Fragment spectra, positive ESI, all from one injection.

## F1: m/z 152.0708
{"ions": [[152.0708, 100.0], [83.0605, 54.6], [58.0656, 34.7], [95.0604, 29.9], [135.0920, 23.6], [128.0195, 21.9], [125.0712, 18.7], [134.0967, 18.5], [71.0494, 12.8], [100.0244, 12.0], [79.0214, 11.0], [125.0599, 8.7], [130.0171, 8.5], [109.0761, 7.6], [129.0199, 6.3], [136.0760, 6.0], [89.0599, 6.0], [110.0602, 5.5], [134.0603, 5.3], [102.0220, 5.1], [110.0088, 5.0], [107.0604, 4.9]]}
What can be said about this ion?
Ion formula C8H10NO2+; adduct and structure open. Observed at 0.3 min.

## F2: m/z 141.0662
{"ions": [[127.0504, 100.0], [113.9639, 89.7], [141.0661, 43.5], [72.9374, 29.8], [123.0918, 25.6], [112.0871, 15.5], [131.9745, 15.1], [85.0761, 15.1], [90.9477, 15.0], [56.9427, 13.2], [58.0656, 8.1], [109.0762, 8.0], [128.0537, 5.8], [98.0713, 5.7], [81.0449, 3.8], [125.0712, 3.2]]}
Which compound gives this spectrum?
Ion C6H9N2O2+, likely [M+H]+ of C6H8N2O2; structure open. Observed at 0.3 min.

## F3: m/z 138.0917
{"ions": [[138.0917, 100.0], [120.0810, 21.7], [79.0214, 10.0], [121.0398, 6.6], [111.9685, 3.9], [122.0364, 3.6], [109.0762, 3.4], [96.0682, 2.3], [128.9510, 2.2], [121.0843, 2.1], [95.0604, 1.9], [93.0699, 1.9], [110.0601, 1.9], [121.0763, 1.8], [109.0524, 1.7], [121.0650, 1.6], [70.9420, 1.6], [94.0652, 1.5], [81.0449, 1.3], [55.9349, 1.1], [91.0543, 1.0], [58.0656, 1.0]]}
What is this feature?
Ion C8H12NO+, likely [M+H]+ of C8H11NO; structure open. Observed at 0.3 min.

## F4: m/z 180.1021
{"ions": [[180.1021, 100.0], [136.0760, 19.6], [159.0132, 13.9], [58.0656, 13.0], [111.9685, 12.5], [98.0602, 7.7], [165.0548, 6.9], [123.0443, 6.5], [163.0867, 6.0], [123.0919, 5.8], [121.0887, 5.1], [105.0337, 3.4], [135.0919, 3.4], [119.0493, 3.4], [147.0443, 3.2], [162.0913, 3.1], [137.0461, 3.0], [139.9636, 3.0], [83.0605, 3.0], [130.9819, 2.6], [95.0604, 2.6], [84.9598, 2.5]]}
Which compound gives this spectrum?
Ion C10H14NO2+, likely [M+H]+ of C10H13NO2; structure open. Observed at 0.3 min.

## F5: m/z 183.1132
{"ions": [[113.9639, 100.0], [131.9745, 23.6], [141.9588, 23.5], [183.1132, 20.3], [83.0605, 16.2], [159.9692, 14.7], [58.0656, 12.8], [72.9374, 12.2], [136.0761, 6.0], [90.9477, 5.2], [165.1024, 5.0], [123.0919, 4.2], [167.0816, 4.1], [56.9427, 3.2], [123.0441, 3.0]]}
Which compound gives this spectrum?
Ion formula probably C9H15N2O2+. This ion alone may not settle the call. Much of the strong signal is not assigned to this ion. Observed at 0.3 min.

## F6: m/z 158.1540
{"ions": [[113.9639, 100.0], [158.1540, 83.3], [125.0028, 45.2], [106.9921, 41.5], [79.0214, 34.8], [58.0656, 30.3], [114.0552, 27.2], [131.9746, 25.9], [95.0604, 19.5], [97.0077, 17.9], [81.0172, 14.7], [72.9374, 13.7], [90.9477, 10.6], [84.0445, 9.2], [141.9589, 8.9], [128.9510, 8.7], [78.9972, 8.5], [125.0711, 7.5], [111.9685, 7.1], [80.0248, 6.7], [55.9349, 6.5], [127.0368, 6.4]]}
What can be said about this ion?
Ion formula probably C9H20NO+. This spectrum alone may not be enough to confirm it. Much of the strong signal is not assigned to this ion. Observed at 0.3 min.

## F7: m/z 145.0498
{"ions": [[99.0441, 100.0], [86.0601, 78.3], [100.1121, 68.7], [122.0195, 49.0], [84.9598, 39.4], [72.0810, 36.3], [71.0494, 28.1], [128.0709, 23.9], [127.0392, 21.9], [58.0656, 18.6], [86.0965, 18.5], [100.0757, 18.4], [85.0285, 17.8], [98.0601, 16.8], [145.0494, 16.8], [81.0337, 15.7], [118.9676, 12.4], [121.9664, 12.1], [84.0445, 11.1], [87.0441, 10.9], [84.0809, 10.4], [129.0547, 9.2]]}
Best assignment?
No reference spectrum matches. No formula scored well. Neutral losses: H2O to 127.0392, CH2O2 to 99.0441, C2H4O2 to 85.0285, C2H2O3 to 71.0494. Low-mass fragments fit 129.0547 C6H9O3+, 127.0392 C6H7O3+, 99.0441 C5H7O2+, 87.0441 C4H7O2+, 85.0285 C4H5O2+, 84.0445 C4H6NO+, 81.0337 C5H5O+, 71.0494 C4H7O+. Observed at 0.4 min.

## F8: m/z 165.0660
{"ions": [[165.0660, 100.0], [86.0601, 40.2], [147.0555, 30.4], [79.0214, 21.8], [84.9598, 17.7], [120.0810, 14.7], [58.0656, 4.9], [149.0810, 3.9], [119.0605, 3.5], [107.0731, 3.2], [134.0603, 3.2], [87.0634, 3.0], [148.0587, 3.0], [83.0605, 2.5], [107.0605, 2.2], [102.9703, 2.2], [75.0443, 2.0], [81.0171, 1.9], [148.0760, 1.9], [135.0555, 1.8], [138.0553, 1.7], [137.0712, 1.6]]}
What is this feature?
Ion C8H9N2O2+, likely [M+H]+ of C8H8N2O2; structure open. Observed at 0.4 min.

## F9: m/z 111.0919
{"ions": [[111.0918, 100.0, "precursor"], [87.0041, 21.1], [83.0605, 16.2, "C4H7N2+ loss of C2H4"], [82.0527, 10.5], [95.0604, 8.3, "C5H7N2+ loss of CH4"], [69.0450, 8.2, "C3H5N2+ loss of C3H6"], [88.0043, 6.4], [70.0654, 5.2, "C4H8N+ loss of C2H3N"], [70.9421, 4.8], [84.0809, 4.6, "C5H10N+ loss of HCN"], [82.9719, 4.3], [77.9990, 4.0], [56.0500, 3.3, "C3H6N+ loss of C3H5N"], [79.0181, 3.3], [83.0493, 3.0], [68.0498, 2.9, "C4H6N+ loss of C2H5N"], [82.0653, 2.6, "C5H8N+ loss of CH3N"], [93.0448, 2.6], [97.0097, 2.6], [89.0020, 2.5], [96.0682, 2.4], [94.0526, 2.2]]}
Annotation?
Ion formula probably C6H11N2+. Observed at 0.4 min.

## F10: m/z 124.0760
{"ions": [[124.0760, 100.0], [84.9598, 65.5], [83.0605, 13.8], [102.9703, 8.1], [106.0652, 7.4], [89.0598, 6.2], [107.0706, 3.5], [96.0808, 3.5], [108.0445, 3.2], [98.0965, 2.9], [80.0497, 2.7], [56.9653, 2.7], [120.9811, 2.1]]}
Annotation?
Ion formula C7H10NO+; adduct and structure open. A better scan would help confirm this. Observed at 0.4 min.

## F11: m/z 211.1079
{"ions": [[211.1079, 100.0, "precursor"], [58.0656, 65.7, "C3H8N+ loss of C7H7NO3"], [149.0600, 56.5, "C9H9O2+ loss of CH6N2O"], [69.0451, 52.2, "C3H5N2+ loss of C7H10O3"], [83.0605, 51.3, "C4H7N2+ loss of C6H8O3"], [105.0336, 39.4, "C7H5O+ loss of C3H10N2O2"], [95.0605, 35.4, "C5H7N2+ loss of C5H8O3"], [195.0771, 27.2, "C9H11N2O3+ loss of CH4"], [125.0711, 25.0, "C6H9N2O+ loss of C4H6O2"], [56.0500, 16.9, "C3H6N+ loss of C7H9NO3"], [70.0655, 15.5, "C4H8N+ loss of C6H7NO3"], [86.0966, 12.6, "C5H12N+ loss of C5H3NO3"], [193.1343, 11.2], [165.1389, 10.8], [194.1181, 10.0], [98.0602, 9.6, "C5H8NO+ loss of C5H7NO2"], [150.0632, 8.5], [88.0757, 8.1, "C4H10NO+ loss of C6H5NO2"], [115.0390, 7.7, "C5H7O3+ loss of C5H8N2"], [125.0601, 7.5, "C7H9O2+ loss of C3H6N2O"], [139.0868, 7.3, "C7H11N2O+ loss of C3H4O2"], [193.9308, 7.0]]}
Best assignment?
Ion formula probably C10H15N2O3+. Observed at 0.4 min.

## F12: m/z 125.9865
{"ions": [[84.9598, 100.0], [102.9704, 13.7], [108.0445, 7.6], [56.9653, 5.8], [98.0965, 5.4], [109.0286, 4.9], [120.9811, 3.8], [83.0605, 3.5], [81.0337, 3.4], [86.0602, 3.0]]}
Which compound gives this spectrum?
Reads as calcium adduct ion (CaC3H4NO2+). Observed at 0.4 min.

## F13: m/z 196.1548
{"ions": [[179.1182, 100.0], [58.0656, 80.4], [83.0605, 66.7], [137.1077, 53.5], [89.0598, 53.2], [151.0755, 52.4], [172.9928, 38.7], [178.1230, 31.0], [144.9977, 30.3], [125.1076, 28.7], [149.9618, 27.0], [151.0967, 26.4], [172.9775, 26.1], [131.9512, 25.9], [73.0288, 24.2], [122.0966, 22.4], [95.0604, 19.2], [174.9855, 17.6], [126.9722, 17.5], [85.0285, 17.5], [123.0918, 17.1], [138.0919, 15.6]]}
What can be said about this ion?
Ion formula probably C8H22NO4+. This spectrum alone may not be enough to confirm it. Observed at 0.4 min.

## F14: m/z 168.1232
{"ions": [[89.0598, 100.0, "C4H9O2+ loss of C2H9NO2"], [151.0967, 46.5, "C6H15O4+ loss of NH3"], [133.0862, 11.3, "C6H13O3+ loss of H2O + NH3"], [83.0605, 9.6], [107.0704, 5.1, "C4H11O3+ loss of C2H7NO"], [137.0713, 4.6], [90.0631, 4.4], [144.9978, 4.2], [152.1000, 3.7]]}
Identity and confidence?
Likely Triethylene glycol, OCCOCCOCCO (C6H14O4, [M+NH4]+). Observed at 0.4 min.
Ranked candidates for C6H14O4 [M+NH4]+: Triethylene glycol, OCCOCCOCCO (0.78); other (0.22)

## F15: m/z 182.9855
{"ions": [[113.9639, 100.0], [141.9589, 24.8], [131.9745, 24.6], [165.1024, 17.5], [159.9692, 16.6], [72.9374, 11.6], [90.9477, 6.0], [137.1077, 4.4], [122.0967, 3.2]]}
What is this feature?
Reads as inorganic or metal-containing ion. Observed at 0.4 min.

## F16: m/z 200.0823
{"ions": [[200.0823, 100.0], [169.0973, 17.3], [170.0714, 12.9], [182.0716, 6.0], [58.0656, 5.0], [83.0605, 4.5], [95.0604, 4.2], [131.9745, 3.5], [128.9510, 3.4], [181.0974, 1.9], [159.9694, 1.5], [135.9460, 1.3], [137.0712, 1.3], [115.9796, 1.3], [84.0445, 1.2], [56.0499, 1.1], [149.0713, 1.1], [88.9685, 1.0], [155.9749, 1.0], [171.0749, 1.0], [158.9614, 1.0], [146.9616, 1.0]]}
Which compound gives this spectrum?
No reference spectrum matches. No formula scored well. Neutral losses: H2O to 182.0716, CH2O to 170.0714. Low-mass fragments fit 170.0714 C10H8N3+, 84.0445 C4H6NO+, 58.0656 C3H8N+, 56.0499 C3H6N+. Observed at 0.4 min.

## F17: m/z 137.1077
{"ions": [[137.1077, 100.0, "precursor"], [120.0810, 12.1, "C8H10N+ loss of NH3"], [128.9510, 4.0], [91.0543, 3.8, "C7H7+ loss of CH6N2"], [79.0214, 3.0], [110.0602, 2.7], [108.0808, 2.7, "C7H10N+ loss of CH3N"], [95.0604, 2.4, "C5H7N2+ loss of C3H6"], [55.9349, 2.1], [95.0492, 2.1], [110.0965, 1.8, "C7H12N+ loss of HCN"], [113.9639, 1.8], [83.0605, 1.7, "C4H7N2+ loss of C4H6"], [59.0496, 1.6], [111.0554, 1.5], [124.0761, 1.5], [65.0389, 1.5, "C5H5+ loss of C3H8N2"], [79.0544, 1.5, "C6H7+ loss of C2H6N2"], [83.0493, 1.2], [93.0699, 1.2, "C7H9+ loss of CH4N2"], [116.9720, 1.2], [95.0857, 1.1, "C7H11+ loss of CH2N2"]]}
What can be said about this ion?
Ion formula probably C8H13N2+. This ion alone may not settle the call. Observed at 0.4 min.

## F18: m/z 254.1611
{"ions": [[254.1612, 100.0, "precursor"], [195.1133, 79.9, "C10H15N2O2+ loss of CH5N3"], [58.0656, 25.1, "C3H8N+ loss of C8H12N4O2"], [83.0606, 16.3, "C4H7N2+ loss of C7H13N3O2"], [73.0286, 15.7, "C3H5O2+ loss of C8H15N5"], [113.0709, 15.1, "C5H9N2O+ loss of C6H11N3O"], [167.0854, 10.4], [194.1295, 9.3, "C10H16N3O+ loss of CH4N2O"], [167.1181, 8.6, "C9H15N2O+ loss of C2H5N3O"], [183.1130, 8.4, "C9H15N2O2+ loss of C2H5N3"], [196.1168, 8.1], [95.0604, 7.2, "C5H7N2+ loss of C6H13N3O2"], [133.0862, 5.2], [213.9230, 4.7], [237.1347, 4.4, "C11H17N4O2+ loss of NH3"], [236.1275, 4.2], [85.0761, 4.0, "C4H9N2+ loss of C7H11N3O2"], [87.0442, 3.6, "C4H7O2+ loss of C7H13N5"], [98.0601, 3.3, "C5H8NO+ loss of C6H12N4O"], [230.8066, 3.3], [166.9707, 3.3], [125.0711, 3.2, "C6H9N2O+ loss of C5H11N3O"]]}
Annotation?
Ion formula probably C11H20N5O2+. Observed at 0.4 min.
Ranked candidates for C11H19N5O2 [M+H]+: Verpacamide A, NC(N)=NCCCC1NC(=O)C2CCCN2C1=O (0.38); other (0.62)

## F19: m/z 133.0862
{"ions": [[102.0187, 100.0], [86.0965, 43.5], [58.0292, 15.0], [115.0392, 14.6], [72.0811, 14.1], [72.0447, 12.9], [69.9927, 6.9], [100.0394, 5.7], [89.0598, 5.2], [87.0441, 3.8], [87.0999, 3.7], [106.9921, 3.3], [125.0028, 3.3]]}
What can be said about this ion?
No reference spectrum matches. No formula scored well. Low-mass fragments fit 89.0598 C4H9O2+, 72.0811 C4H10N+, 72.0447 C3H6NO+, 58.0292 C2H4NO+. Observed at 0.4 min.

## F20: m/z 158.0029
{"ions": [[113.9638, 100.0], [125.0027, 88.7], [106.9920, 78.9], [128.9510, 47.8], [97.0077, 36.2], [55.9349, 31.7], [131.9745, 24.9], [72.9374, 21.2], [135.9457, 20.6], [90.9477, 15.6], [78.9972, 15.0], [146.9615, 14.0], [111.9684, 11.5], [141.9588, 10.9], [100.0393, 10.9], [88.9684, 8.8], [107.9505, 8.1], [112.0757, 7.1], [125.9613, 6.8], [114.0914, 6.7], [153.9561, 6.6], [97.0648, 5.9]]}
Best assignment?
Reads as iron adduct ion (FeC5H10O2+). A better scan would help confirm this. Observed at 0.4 min.

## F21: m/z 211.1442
{"ions": [[211.1443, 100.0, "precursor"], [149.0599, 24.9], [58.0656, 24.1, "C3H8N+ loss of C8H11NO2"], [105.0336, 14.8, "C7H5O+ loss of C4H14N2O"], [195.1131, 13.2, "C10H15N2O2+ loss of CH4"], [193.1339, 10.6, "C11H17N2O+ loss of H2O"], [83.0605, 9.5, "C4H7N2+ loss of C7H12O2"], [86.0966, 6.8, "C5H12N+ loss of C6H7NO2"], [163.0867, 6.6, "C9H11N2O+ loss of C2H8O"], [88.0758, 6.0, "C4H10NO+ loss of C7H9NO"], [195.0769, 5.8], [100.0756, 5.1, "C5H10NO+ loss of C6H9NO"], [81.0449, 5.0, "C4H5N2+ loss of C7H14O2"], [95.0605, 4.7, "C5H7N2+ loss of C6H12O2"], [109.0761, 4.0, "C6H9N2+ loss of C5H10O2"], [70.0656, 3.5, "C4H8N+ loss of C7H11NO2"], [125.0713, 3.4, "C6H9N2O+ loss of C5H10O"], [80.9480, 3.4], [89.0598, 3.4], [69.0452, 3.1, "C3H5N2+ loss of C8H14O2"], [113.9638, 2.9], [84.0809, 2.9, "C5H10N+ loss of C6H9NO2"]]}
Which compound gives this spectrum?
Ion C11H19N2O2+, likely [M+NH4]+ of C11H15NO2; structure open. Observed at 0.4 min.

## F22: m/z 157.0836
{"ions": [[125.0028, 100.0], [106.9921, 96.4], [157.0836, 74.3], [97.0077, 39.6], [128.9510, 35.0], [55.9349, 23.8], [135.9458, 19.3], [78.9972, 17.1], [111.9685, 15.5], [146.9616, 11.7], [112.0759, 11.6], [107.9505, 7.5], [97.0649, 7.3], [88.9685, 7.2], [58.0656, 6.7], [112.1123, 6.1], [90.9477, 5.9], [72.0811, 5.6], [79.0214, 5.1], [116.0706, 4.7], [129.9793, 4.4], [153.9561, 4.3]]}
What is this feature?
Ion formula probably C6H14NaO3+. A better scan would help confirm this. Much of the strong signal is not assigned to this ion. Observed at 0.5 min.

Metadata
This injection: blank or medium control
